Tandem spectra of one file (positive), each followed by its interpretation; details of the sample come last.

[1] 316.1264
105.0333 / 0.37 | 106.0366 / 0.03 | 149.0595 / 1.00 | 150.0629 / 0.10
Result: Likely Diethylene glycol dibenzoate, O=C(OCCOCCOC(=O)c1ccccc1)c1ccccc1 (C18H18O5, [M+H]+). The selected precursor is its M+1 isotope peak. (p = 0.77). RT 3.8 min.

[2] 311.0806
92.0497 / 0.21 = C6H6N+ (piece *c1ccc(N)cc1) | 108.0443 / 0.36 = C6H6NO+ | 109.0473 / 0.02 | 110.0596 / 0.03 | 125.0582 / 0.03
127.0500 / 0.04 | 141.0529 / 0.04 | 154.0608 / 0.11 = C6H8N3O2+ (piece *Nc1cc(OC)nc(OC)n1) | 155.0684 / 0.08 | 156.0111 / 0.39 = C6H6NO2S+ (piece *S(=O)(=O)c1ccc(N)cc1)
156.0766 / 1.00 = C6H10N3O2+ (piece *Nc1cc(OC)nc(OC)n1) | 157.0137 / 0.03 | 157.0793 / 0.06 | 173.0579 / 0.07 | 218.0225 / 0.08
230.0794 / 0.04 | 245.1031 / 0.11 = C12H13N4O2+ (H2O2S lost) | 311.0804 / 0.17 = C12H15N4O4S+ (precursor)
Result: Likely Sulfadimethoxine, COc1cc(NS(=O)(=O)c2ccc(N)cc2)nc(OC)n1 (C12H14N4O4S, [M+H]+). Likely class: Benzene and substituted derivatives. (p = 0.79). RT 3.9 min.
Ranked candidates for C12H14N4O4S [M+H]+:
Sulfadimethoxine, COc1cc(NS(=O)(=O)c2ccc(N)cc2)nc(OC)n1: 0.79
sulphamoprine, COc1cc(OC)nc(NS(=O)(=O)c2ccc(N)cc2)n1: 0.09
Sulfadoxine, COc1ncnc(NS(=O)(=O)c2ccc(N)cc2)c1OC: 0.05
something else: 0.07

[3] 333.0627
105.0339 / 0.29 = C7H5O+ | 106.0368 / 0.03 | 149.0596 / 1.00 = C9H9O2+ | 150.0631 / 0.09 | 215.0237 / 0.04
333.0636 / 0.11 = C12H14N4NaO4S+ (precursor)
Result: Likely Sulfadimethoxine, COc1cc(NS(=O)(=O)c2ccc(N)cc2)nc(OC)n1 (C12H14N4O4S, [M+Na]+). Likely class: Benzene and substituted derivatives. Another ion of the same compound would help confirm this. (p = 0.74). RT 3.9 min.

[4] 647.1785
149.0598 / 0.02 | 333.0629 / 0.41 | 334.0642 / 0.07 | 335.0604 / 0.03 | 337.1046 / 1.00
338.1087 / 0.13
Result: Formula candidates: C27H35O18+ (score 0.17, explains 100%); C34H31O13+ (score 0.12, explains 100%). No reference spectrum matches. RT 3.9 min.

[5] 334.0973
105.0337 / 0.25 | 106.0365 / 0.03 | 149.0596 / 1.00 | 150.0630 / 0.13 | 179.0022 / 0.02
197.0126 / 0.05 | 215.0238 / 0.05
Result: No formula scored well. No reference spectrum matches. RT 4.0 min.

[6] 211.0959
77.0384 / 0.05 = C6H5+ phenyl | 95.0496 / 0.12 = C6H7O+ | 105.0335 / 1.00 = C7H5O+ benzoyl | 106.0376 / 0.05 | 149.0278 / 0.03
149.0594 / 0.45 = C9H9O2+ (piece *CCOC(=O)c1ccccc1) | 150.0608 / 0.05 | 197.0130 / 0.03
Result: Likely 2-(2-Hydroxyethoxy)ethyl benzoate, O=C(OCCOCCO)c1ccccc1 (C11H14O4, [M+H]+). Likely class: Benzene and substituted derivatives. (p = 0.75). RT 4.0 min.
Ranked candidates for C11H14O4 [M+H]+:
2-(2-Hydroxyethoxy)ethyl benzoate, O=C(OCCOCCO)c1ccccc1: 0.75
something else: 0.25

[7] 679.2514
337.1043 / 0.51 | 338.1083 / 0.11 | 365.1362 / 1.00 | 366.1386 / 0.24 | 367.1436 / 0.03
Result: Formula candidates: C40H39O10+ (score 0.13, explains 100%). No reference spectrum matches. RT 4.3 min.

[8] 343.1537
105.0333 / 1.00 = C7H5O+ | 106.0371 / 0.09 | 149.0573 / 0.03 | 163.0755 / 0.90 = C10H11O2+ | 164.0789 / 0.12
215.0275 / 0.05 | 285.0582 / 0.02
Result: Tentatively Di(propylene glycol) dibenzoate, CC(COCC(C)OC(=O)c1ccccc1)OC(=O)c1ccccc1 (C20H22O5, [M+H]+). Likely class: Benzene and substituted derivatives. (p = 0.61). RT 4.3 min.
Ranked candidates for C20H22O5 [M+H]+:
Di(propylene glycol) dibenzoate, CC(COCC(C)OC(=O)c1ccccc1)OC(=O)c1ccccc1: 0.61
2-(2-benzoyloxypropoxy)propyl benzoate, CC(COC(=O)c1ccccc1)OCC(C)OC(=O)c1ccccc1: 0.11
3-(3-benzoyloxypropoxy)propyl benzoate, O=C(OCCCOCCCOC(=O)c1ccccc1)c1ccccc1: 0.10
2-(1-benzoyloxypropan-2-yloxy)propyl benzoate, CC(COC(=O)c1ccccc1)OC(C)COC(=O)c1ccccc1: 0.09
something else: 0.09

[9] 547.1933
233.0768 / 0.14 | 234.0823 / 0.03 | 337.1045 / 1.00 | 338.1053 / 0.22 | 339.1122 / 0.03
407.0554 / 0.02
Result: Formula candidates: C26H31N2O11+ (score 0.12, explains 94%). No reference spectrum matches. RT 4.4 min.

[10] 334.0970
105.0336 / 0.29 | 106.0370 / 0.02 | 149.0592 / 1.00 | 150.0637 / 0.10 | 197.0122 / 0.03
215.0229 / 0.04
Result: No formula scored well. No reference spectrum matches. RT 4.5 min.

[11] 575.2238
233.0815 / 0.02 | 261.1086 / 0.46 = C13H18NaO4+ | 262.1126 / 0.09 | 337.1037 / 1.00 | 338.1100 / 0.15
365.1370 / 0.50 | 366.1377 / 0.08 | 367.1393 / 0.02 | 391.0891 / 0.03 | 399.1066 / 0.02
407.0547 / 0.03 | 409.0576 / 0.02
Result: Ion formula probably C31H36NaO9+. (p = 0.60). RT 4.6 min.

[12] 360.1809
105.0340 / 0.72 = C7H5O+ | 106.0374 / 0.05 | 163.0754 / 1.00 = C10H11O2+ | 164.0760 / 0.11 | 197.0110 / 0.06
215.0243 / 0.06
Result: Tentatively Di(propylene glycol) dibenzoate, CC(COCC(C)OC(=O)c1ccccc1)OC(=O)c1ccccc1 (C20H22O5, [M+NH4]+). Likely class: Benzene and substituted derivatives. (p = 0.63). RT 4.7 min.
Ranked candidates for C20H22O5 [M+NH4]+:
Di(propylene glycol) dibenzoate, CC(COCC(C)OC(=O)c1ccccc1)OC(=O)c1ccccc1: 0.63
2-(2-benzoyloxypropoxy)propyl benzoate, CC(COC(=O)c1ccccc1)OCC(C)OC(=O)c1ccccc1: 0.14
2-(1-benzoyloxypropan-2-yloxy)propyl benzoate, CC(COC(=O)c1ccccc1)OC(C)COC(=O)c1ccccc1: 0.06
3-(3-benzoyloxypropoxy)propyl benzoate, O=C(OCCCOCCCOC(=O)c1ccccc1)c1ccccc1: 0.04
something else: 0.13

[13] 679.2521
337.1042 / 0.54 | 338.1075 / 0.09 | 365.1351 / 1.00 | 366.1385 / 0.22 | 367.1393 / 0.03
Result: Formula candidates: C40H39O10+ (score 0.14, explains 97%). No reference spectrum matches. RT 4.8 min.

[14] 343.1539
105.0335 / 1.00 = C7H5O+ | 106.0377 / 0.12 | 163.0750 / 0.87 = C10H11O2+ | 164.0798 / 0.10 | 215.0222 / 0.03
Result: Tentatively Di(propylene glycol) dibenzoate, CC(COCC(C)OC(=O)c1ccccc1)OC(=O)c1ccccc1 (C20H22O5, [M+H]+). Likely class: Benzene and substituted derivatives. (p = 0.61). RT 4.9 min.
Ranked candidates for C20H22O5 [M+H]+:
Di(propylene glycol) dibenzoate, CC(COCC(C)OC(=O)c1ccccc1)OC(=O)c1ccccc1: 0.61
2-(2-benzoyloxypropoxy)propyl benzoate, CC(COC(=O)c1ccccc1)OCC(C)OC(=O)c1ccccc1: 0.11
3-(3-benzoyloxypropoxy)propyl benzoate, O=C(OCCCOCCCOC(=O)c1ccccc1)c1ccccc1: 0.10
2-(1-benzoyloxypropan-2-yloxy)propyl benzoate, CC(COC(=O)c1ccccc1)OC(C)COC(=O)c1ccccc1: 0.09
something else: 0.09

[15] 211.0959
77.0394 / 0.12 = C6H5+ phenyl | 95.0490 / 0.13 = C6H7O+ | 105.0336 / 1.00 = C7H5O+ benzoyl | 106.0385 / 0.09 | 149.0601 / 0.45 = C9H9O2+ (piece *CCOC(=O)c1ccccc1)
150.0610 / 0.04
Result: Likely 2-(2-Hydroxyethoxy)ethyl benzoate, O=C(OCCOCCO)c1ccccc1 (C11H14O4, [M+H]+). Likely class: Benzene and substituted derivatives. (p = 0.75). RT 5.0 min.
Ranked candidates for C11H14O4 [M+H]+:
2-(2-Hydroxyethoxy)ethyl benzoate, O=C(OCCOCCO)c1ccccc1: 0.75
something else: 0.25

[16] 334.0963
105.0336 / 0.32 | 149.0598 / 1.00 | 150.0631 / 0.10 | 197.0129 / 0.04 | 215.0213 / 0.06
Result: Formula candidates: C15H17N3O4P+ (score 0.09, explains 100%). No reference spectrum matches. RT 5.0 min.

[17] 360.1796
105.0336 / 0.67 = C7H5O+ | 106.0363 / 0.04 | 163.0751 / 1.00 = C10H11O2+ | 164.0790 / 0.11 | 179.0012 / 0.04
197.0122 / 0.07 | 215.0226 / 0.08 | 285.0444 / 0.04
Result: Tentatively Di(propylene glycol) dibenzoate, CC(COCC(C)OC(=O)c1ccccc1)OC(=O)c1ccccc1 (C20H22O5, [M+NH4]+). Likely class: Benzene and substituted derivatives. (p = 0.62). RT 5.3 min.
Ranked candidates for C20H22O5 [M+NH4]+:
Di(propylene glycol) dibenzoate, CC(COCC(C)OC(=O)c1ccccc1)OC(=O)c1ccccc1: 0.62
2-(2-benzoyloxypropoxy)propyl benzoate, CC(COC(=O)c1ccccc1)OCC(C)OC(=O)c1ccccc1: 0.14
2-(1-benzoyloxypropan-2-yloxy)propyl benzoate, CC(COC(=O)c1ccccc1)OC(C)COC(=O)c1ccccc1: 0.06
3-(3-benzoyloxypropoxy)propyl benzoate, O=C(OCCCOCCCOC(=O)c1ccccc1)c1ccccc1: 0.04
something else: 0.14

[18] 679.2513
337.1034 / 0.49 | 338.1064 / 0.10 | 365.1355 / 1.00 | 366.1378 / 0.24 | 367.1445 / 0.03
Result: Formula candidates: C40H39O10+ (score 0.14, explains 100%). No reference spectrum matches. RT 5.4 min.

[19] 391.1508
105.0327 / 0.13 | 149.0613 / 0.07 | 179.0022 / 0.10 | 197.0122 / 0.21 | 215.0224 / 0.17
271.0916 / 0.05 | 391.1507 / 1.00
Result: Formula candidates: C15H29NaO8P+ (score 0.09, explains 100%). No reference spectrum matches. RT 6.4 min.

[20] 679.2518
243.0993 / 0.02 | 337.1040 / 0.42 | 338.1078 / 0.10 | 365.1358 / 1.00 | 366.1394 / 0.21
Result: Ion C38H40NaO10+, likely [2M+Na]+ of C19H20O5; structure open. Another ion of the same compound would help confirm this. (p = 0.72). RT 6.5 min.

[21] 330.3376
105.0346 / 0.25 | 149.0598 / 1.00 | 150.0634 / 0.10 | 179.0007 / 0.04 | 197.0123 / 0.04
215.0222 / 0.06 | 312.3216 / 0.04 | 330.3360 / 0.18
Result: Ion formula C20H44NO2+; adduct and structure open. RT 6.8 min.

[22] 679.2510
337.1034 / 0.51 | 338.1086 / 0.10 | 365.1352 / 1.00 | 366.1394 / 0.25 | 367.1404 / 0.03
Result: Formula candidates: C29H43O18+ (score 0.10, explains 97%). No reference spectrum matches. RT 6.9 min.

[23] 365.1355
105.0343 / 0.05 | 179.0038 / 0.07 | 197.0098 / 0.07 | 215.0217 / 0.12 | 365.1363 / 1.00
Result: Ion formula probably C20H22NaO5+. This scan alone may not settle the call. RT 7.1 min.

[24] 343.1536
105.0330 / 0.98 = C7H5O+ | 106.0379 / 0.07 | 149.0588 / 0.06 = C9H9O2+ | 163.0756 / 1.00 = C10H11O2+ | 164.0775 / 0.10
197.0133 / 0.05 | 215.0216 / 0.05 | 341.2675 / 0.05
Result: Tentatively Di(propylene glycol) dibenzoate, CC(COCC(C)OC(=O)c1ccccc1)OC(=O)c1ccccc1 (C20H22O5, [M+H]+). Likely class: Benzene and substituted derivatives. (p = 0.60). RT 7.3 min.
Ranked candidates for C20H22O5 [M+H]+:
Di(propylene glycol) dibenzoate, CC(COCC(C)OC(=O)c1ccccc1)OC(=O)c1ccccc1: 0.60
2-(2-benzoyloxypropoxy)propyl benzoate, CC(COC(=O)c1ccccc1)OCC(C)OC(=O)c1ccccc1: 0.11
3-(3-benzoyloxypropoxy)propyl benzoate, O=C(OCCCOCCCOC(=O)c1ccccc1)c1ccccc1: 0.10
2-(1-benzoyloxypropan-2-yloxy)propyl benzoate, CC(COC(=O)c1ccccc1)OC(C)COC(=O)c1ccccc1: 0.09
something else: 0.10

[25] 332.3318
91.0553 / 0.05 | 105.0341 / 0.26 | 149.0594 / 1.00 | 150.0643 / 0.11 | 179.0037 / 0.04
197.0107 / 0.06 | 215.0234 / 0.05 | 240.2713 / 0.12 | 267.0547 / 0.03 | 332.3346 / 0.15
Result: Ion formula probably C23H42N+. Some main peaks are unassigned, so the spectrum may be mixed. RT 7.5 min.

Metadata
Acquired on: maXis
Run type: blank
Method: C18 RP-UPLC maXis Impact positive mode
Repository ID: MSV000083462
